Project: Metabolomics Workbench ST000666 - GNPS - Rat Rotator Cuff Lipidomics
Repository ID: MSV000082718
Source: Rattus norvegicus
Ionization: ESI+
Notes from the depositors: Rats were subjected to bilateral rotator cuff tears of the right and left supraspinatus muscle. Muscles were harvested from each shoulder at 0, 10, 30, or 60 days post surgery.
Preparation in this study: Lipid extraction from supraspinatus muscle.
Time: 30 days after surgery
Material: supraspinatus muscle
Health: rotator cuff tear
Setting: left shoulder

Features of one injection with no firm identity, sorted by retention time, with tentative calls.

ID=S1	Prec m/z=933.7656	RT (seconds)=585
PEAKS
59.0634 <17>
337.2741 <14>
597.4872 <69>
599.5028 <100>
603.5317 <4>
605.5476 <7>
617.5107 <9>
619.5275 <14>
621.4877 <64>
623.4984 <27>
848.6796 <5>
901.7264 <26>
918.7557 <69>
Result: Best ion formula, uncertain: C59H101N2O6+. Another ion of the same compound would help confirm this.
Assigned peaks: 623.4984: C36H67N2O6+; 621.4877: C41H65O4+; 619.5275: C39H71O5+; 617.5107: C39H69O5+; 337.2741: C21H37O3+

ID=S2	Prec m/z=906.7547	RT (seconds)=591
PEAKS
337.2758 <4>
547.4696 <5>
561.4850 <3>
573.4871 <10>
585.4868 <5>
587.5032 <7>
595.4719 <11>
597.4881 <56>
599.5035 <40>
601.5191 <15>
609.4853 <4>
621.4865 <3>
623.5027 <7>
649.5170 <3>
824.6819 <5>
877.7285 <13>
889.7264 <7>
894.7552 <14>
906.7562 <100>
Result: Best ion formula, uncertain: C58H100NO6+.
Assigned peaks: 906.7562: C58H100NO6+ (precursor); 889.7264: C58H97O6+ (loss of NH3); 877.7285: C57H97O6+ (loss of CH3N); 649.5170: C43H69O4+; 623.5027: C41H67O4+; 621.4865: C41H65O4+; 609.4853: C40H65O4+; 601.5191: C39H69O4+; 599.5035: C39H67O4+; 597.4881: C39H65O4+; 595.4719: C39H63O4+; 587.5032: C38H67O4+; 585.4868: C38H65O4+; 573.4871: C37H65O4+; 561.4850: C36H65O4+; 547.4696: C35H63O4+

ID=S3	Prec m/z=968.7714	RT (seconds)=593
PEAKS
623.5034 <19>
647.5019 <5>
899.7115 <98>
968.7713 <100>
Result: Best ion formula, uncertain: C63H102NO6+.
Assigned peaks: 968.7713: C63H102NO6+ (precursor); 899.7115: C59H95O6+ (loss of C4H7N); 647.5019: C43H67O4+; 623.5034: C41H67O4+

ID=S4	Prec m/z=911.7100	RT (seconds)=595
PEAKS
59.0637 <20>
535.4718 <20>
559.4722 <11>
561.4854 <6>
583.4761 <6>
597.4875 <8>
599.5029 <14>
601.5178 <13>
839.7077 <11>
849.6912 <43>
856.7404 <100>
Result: Composition C58H96NaO6+; not identified further. Another ion of the same compound would help confirm this.

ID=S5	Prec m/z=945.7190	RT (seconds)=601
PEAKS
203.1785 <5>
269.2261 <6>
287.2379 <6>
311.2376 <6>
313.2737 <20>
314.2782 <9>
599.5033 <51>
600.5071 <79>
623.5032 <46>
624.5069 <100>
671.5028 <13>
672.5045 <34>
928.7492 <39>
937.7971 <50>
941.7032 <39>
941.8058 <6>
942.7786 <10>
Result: Best ion formula, uncertain: C58H98NaO8+. Another ion of the same compound would help confirm this.
Assigned peaks: 671.5028: C43H68NaO4+; 624.5069: C39H69NaO4+•; 313.2737: C19H37O3+; 311.2376: C22H31O+; 287.2379: C20H31O+; 269.2261: C20H29+; 203.1785: C15H23+

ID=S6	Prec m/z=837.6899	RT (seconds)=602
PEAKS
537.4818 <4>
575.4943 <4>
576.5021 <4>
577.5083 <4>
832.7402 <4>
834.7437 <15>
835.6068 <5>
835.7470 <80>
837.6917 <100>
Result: Best ion formula, uncertain: C52H94NaO6+. A better scan would help confirm this.

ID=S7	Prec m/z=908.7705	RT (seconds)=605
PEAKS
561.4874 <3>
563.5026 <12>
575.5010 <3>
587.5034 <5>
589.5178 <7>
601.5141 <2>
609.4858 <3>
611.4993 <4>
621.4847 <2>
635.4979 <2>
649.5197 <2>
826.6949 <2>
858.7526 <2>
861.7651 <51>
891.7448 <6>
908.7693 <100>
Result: Best ion formula, uncertain: C58H102NO6+.

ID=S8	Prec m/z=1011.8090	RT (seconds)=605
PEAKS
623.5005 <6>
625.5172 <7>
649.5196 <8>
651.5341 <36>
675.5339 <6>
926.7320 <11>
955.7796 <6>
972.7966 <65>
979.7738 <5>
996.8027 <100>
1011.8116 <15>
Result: Best ion formula, uncertain: C65H107N2O6+. Another ion of the same compound would help confirm this.
Assigned peaks: 1011.8116: C65H107N2O6+ (precursor); 972.7966: C63H106NO6+ (loss of C2HN); 955.7796: C63H103O6+ (loss of C2H4N2); 926.7320: C61H98O6+•; 649.5196: C43H69O4+

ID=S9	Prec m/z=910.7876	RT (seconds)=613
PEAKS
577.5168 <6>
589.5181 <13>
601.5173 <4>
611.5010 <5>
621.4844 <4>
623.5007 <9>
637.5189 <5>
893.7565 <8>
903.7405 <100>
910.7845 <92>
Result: Composition C58H104NO6+; not identified further.

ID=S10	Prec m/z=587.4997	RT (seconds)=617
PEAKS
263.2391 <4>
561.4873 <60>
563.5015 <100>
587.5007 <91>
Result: Best ion formula, uncertain: C36H68NaO4+.

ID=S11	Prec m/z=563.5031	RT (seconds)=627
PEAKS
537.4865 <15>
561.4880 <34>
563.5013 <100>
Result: Formula candidates: C36H67O4+ 0.81.

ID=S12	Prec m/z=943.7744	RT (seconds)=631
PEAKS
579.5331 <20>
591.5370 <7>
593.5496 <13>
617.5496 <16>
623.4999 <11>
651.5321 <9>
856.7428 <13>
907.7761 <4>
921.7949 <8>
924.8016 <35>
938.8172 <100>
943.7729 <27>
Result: Best ion formula, uncertain: C60H104NaO6+. A better scan would help confirm this. Some main peaks are unassigned, so the spectrum may be mixed.

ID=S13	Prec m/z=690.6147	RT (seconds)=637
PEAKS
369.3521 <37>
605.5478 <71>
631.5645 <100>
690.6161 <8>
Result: Best ion formula, uncertain: C47H80NO2+. A better scan would help confirm this.

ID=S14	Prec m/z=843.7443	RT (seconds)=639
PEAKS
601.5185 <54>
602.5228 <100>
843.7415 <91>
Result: Best ion formula, uncertain: C52H100NaO6+.
Assigned peaks: 843.7415: C52H100NaO6+ (precursor); 601.5185: C37H70NaO4+

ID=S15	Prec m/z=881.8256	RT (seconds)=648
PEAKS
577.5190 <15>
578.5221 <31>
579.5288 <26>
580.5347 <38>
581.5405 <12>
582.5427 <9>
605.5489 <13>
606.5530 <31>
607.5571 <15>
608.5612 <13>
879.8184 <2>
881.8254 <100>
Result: Best ion formula, uncertain: C54H109N2O6+. Another ion of the same compound would help confirm this.

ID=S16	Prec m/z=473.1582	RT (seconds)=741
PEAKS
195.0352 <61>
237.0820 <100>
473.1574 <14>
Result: Possibly a dimer of the ion at 237.0820. Formula candidates: C21H30O10P+ 0.45.

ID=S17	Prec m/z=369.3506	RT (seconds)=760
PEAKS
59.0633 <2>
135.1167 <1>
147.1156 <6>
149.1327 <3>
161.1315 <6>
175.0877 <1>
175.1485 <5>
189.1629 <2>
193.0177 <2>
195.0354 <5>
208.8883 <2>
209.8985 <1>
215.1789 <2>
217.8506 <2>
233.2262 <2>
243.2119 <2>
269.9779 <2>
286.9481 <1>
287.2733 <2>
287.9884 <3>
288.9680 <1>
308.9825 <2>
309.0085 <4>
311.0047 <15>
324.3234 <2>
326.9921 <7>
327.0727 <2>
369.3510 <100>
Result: Low-mass fragments fit 149.1327 C11H17+, 135.1167 C10H15+.

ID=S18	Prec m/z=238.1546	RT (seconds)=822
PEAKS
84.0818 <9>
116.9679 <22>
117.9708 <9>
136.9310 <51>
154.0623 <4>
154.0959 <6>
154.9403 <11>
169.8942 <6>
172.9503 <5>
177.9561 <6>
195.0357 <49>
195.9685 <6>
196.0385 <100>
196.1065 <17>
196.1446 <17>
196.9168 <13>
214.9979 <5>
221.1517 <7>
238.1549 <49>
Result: Precursor loses C2H2O to 196.1446, C3H6 to 196.1065.
